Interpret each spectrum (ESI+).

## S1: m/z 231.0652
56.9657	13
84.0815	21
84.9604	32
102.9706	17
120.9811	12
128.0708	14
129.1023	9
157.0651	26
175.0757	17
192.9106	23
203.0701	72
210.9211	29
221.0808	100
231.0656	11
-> Precursor loses CO to 203.0701, C2H2O3 to 157.0651. By mass alone: 128.0708 C6H10NO2+, 84.0815 C5H10N+. Possible markers: 84.0815 (lysine or pipecolate immonium). RT 1.6 min.

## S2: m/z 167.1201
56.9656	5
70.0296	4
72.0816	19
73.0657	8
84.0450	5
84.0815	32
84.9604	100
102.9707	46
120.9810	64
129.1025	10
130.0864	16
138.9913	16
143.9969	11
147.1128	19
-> By mass alone: 147.1128 C6H15N2O2+, 84.0815 C5H10N+. Possible markers: 84.0815 (lysine or pipecolate immonium). RT 1.6 min.

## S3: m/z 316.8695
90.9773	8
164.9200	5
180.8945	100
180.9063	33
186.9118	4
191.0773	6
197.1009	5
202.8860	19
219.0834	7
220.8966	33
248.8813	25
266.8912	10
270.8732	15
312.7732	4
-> Likely inorganic or metal-containing ion. RT 1.7 min.

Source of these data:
Mass spectrometer: Q Exactive
Study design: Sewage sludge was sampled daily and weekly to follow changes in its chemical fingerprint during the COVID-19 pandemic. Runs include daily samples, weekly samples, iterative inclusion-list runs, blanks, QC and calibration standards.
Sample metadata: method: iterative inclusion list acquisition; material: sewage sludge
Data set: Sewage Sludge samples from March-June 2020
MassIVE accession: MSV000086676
